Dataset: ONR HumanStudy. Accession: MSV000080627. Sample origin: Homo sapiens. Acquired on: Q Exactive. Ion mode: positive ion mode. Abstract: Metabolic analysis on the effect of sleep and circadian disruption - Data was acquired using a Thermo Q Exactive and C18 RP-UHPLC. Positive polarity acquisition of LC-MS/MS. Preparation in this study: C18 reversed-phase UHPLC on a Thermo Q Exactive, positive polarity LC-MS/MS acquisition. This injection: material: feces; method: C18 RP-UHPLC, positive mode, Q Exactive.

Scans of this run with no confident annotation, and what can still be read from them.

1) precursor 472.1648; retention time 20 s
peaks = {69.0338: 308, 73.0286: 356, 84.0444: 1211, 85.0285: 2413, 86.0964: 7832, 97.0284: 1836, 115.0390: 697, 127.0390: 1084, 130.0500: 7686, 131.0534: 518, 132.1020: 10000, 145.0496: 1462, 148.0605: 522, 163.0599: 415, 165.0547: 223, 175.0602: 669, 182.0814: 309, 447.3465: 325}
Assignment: Ion formula probably C17H30NO14+. Confidence 0.67.

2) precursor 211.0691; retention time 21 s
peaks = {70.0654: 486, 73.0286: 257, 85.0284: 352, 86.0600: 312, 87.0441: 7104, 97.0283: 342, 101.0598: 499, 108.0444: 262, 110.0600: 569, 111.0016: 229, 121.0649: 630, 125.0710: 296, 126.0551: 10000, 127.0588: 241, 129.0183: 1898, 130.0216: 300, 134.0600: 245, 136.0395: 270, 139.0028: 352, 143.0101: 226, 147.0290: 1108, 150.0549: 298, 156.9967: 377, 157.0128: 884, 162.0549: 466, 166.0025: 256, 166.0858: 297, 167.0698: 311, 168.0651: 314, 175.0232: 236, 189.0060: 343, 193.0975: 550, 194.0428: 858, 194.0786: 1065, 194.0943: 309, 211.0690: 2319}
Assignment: C7H12N2NaO4+; most likely C7H12N2O4 as [M+Na]+. No structure assigned. Another ion of the same compound would help confirm this. Confidence 0.84.

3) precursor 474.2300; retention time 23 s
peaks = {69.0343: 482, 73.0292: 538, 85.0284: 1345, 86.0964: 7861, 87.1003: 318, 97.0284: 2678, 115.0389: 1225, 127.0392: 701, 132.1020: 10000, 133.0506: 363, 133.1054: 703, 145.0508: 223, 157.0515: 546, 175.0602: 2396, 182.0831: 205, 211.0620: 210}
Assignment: By mass alone: 115.0389 C5H7O3+, 86.0964 C5H12N+, 85.0284 C4H5O2+, 73.0292 C3H5O2+. Tentative formulas, best first: C26H36NO5S+, score 0.29. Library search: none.

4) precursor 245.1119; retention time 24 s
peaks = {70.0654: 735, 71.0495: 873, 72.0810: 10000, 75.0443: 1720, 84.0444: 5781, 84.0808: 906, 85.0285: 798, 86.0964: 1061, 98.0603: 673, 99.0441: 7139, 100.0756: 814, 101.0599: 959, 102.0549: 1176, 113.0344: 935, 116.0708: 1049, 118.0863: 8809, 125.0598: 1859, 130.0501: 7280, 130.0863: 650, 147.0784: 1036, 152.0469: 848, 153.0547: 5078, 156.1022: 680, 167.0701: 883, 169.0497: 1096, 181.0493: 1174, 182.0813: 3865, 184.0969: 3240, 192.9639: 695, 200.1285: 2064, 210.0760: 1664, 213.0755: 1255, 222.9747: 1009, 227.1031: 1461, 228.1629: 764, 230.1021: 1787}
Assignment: Mass differences fit H2O + NH3 to 210.0760, C5H7NO3 to 116.0708. Ion formula probably C10H17N2O5+. This spectrum alone may not be enough to confirm it. Confidence 0.60.

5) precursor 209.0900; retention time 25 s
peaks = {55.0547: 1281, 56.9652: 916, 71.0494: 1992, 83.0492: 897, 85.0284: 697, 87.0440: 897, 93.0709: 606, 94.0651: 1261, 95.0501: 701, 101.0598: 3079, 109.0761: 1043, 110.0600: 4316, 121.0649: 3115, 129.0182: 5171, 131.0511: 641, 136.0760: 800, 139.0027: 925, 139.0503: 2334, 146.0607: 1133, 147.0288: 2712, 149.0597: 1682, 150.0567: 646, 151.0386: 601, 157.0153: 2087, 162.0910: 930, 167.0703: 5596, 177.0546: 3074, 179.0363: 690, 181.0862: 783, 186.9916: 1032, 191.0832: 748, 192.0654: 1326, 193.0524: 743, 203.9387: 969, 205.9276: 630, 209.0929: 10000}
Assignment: C10H13N2O3+; most likely C10H12N2O3 as [M+H]+. No structure assigned. A better scan would help confirm this. Confidence 0.75.

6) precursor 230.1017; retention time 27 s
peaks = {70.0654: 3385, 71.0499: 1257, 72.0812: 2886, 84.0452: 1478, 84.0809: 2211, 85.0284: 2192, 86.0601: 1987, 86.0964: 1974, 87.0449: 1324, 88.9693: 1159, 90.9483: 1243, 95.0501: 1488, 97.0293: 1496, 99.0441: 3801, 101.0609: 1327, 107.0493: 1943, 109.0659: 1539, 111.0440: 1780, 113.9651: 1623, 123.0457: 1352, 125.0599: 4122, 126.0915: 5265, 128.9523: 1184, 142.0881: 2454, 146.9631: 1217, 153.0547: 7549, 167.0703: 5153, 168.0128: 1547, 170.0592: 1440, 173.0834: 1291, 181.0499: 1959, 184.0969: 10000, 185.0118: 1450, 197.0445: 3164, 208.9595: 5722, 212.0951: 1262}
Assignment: Mass differences fit CH2O2 to 184.0969, C6H10O4 to 84.0452. C10H16NO5+; most likely C10H15NO5 as [M+H]+. No structure assigned. Confidence 0.84.

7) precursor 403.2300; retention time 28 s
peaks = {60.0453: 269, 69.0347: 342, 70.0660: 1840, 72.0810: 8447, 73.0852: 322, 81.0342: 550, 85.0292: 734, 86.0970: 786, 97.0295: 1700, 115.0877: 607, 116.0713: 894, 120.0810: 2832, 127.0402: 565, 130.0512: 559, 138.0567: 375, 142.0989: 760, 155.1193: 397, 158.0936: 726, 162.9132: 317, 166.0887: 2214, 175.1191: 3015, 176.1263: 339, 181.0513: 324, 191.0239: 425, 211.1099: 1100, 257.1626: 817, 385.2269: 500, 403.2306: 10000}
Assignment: Ion formula probably C16H31N6O6+. Confidence 0.69.

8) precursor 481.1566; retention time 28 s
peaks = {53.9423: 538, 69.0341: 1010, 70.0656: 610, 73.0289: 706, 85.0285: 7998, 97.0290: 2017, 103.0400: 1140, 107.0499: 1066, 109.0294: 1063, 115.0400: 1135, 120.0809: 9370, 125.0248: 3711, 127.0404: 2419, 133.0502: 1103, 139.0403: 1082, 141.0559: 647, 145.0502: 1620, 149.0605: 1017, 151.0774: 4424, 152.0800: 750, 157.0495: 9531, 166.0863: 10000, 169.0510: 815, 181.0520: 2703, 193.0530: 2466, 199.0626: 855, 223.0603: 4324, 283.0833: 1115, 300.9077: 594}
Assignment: Mass differences fit C12H20O10 to 157.0495. By mass alone: 120.0809 C8H10N+, 109.0294 C6H5O2+, 107.0499 C7H7O+, 85.0285 C4H5O2+, 73.0289 C3H5O2+, 70.0656 C4H8N+. Formula: undetermined. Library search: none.

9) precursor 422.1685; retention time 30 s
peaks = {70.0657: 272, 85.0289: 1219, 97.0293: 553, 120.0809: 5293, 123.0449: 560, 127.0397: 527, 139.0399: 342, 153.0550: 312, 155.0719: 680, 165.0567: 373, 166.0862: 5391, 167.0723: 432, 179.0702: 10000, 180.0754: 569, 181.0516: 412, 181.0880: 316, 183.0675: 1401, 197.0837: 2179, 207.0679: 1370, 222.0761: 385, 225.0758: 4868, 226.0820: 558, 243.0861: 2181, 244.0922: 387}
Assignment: By mass alone: 123.0449 C7H7O2+, 120.0809 C8H10N+, 97.0293 C5H5O2+, 85.0289 C4H5O2+. Tentative formulas, best first: C16H29N3O8P+, score 0.10. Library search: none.

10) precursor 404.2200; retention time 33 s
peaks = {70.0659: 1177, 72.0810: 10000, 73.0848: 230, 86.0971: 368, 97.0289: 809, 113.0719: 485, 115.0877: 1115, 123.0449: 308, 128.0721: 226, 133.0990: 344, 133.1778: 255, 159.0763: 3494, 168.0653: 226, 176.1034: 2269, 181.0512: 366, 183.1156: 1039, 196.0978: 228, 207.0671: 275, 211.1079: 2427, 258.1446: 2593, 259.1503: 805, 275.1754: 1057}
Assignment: Mass differences fit C5H7NO3 to 275.1754. By mass alone: 115.0877 C5H11N2O+, 72.0810 C4H10N+, 70.0659 C4H8N+. Formula: undetermined. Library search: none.

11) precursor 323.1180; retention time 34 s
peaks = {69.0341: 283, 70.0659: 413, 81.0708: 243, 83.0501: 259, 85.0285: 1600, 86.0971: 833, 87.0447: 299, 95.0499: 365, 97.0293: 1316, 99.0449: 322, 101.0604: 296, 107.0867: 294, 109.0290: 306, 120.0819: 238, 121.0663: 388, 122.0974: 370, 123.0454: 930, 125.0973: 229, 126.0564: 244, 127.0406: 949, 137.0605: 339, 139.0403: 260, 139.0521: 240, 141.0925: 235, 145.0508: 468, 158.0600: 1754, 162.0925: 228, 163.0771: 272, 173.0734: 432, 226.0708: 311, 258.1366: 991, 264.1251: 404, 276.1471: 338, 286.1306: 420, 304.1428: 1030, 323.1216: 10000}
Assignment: By mass alone: 122.0974 C8H12N+, 99.0449 C5H7O2+, 97.0293 C5H5O2+, 95.0499 C6H7O+, 87.0447 C4H7O2+, 86.0971 C5H12N+, 85.0285 C4H5O2+, 70.0659 C4H8N+. Formula: undetermined. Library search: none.

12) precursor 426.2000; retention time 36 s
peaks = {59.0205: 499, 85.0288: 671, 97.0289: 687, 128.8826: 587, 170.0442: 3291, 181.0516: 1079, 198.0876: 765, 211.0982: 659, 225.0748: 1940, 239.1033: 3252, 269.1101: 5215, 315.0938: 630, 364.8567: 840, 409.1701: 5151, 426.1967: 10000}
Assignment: By mass alone: 85.0288 C4H5O2+. Tentative formulas, best first: C21H29N3NaO5+, score 0.24; C16H33N3O8P+, score 0.08. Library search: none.

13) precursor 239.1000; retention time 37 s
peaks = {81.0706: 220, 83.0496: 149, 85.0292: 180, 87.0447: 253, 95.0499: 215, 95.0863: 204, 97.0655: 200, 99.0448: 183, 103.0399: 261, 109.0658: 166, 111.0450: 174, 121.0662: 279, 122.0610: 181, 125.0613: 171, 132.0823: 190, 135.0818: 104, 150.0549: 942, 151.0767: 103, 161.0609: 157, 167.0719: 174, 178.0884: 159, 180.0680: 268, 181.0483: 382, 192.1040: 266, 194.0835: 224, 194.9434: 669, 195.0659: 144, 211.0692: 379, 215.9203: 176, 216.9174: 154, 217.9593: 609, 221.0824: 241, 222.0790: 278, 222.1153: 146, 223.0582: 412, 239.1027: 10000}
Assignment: Mass differences fit C2H4 to 211.0692. By mass alone: 111.0450 C6H7O2+, 109.0658 C7H9O+, 99.0448 C5H7O2+, 95.0499 C6H7O+, 87.0447 C4H7O2+, 85.0292 C4H5O2+, 81.0706 C6H9+. Formula: undetermined. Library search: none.

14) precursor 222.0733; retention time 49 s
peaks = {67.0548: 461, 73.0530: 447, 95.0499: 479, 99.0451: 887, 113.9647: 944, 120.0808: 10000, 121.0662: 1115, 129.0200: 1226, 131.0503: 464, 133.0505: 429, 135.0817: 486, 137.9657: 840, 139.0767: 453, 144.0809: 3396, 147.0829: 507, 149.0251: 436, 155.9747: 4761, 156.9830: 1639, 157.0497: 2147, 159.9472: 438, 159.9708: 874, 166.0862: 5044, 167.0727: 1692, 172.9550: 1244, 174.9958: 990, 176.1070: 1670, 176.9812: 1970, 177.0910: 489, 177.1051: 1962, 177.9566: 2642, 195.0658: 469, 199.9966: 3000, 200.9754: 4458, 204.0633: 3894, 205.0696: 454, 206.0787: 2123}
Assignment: Mass differences fit H2O to 204.0633. Ion formula probably C9H13NNaO4+.

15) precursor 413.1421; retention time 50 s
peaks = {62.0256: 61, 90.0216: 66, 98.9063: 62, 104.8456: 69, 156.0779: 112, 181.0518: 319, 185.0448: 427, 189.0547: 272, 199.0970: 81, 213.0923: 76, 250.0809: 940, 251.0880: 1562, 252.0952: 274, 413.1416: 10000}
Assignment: Mass differences fit C6H10O5 to 251.0880. Tentatively COc1cc(CC(O)CO)cc(OC)c1OC1OC(CO)C(O)C(O)C1O or a related isomer (C17H26O10, [M+Na]+). Confidence 0.60.
Possible structures for C17H26O10 [M+Na]+ (probability): COc1cc(CC(O)CO)cc(OC)c1OC1OC(CO)C(O)C(O)C1O 0.60 | something else 0.40

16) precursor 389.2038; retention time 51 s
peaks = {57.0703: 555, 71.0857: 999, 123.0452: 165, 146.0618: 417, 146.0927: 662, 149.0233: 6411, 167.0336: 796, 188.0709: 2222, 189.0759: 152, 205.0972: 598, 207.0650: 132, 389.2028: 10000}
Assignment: Ion formula probably C16H29N4O7+. This spectrum alone may not be enough to confirm it. Confidence 0.56.
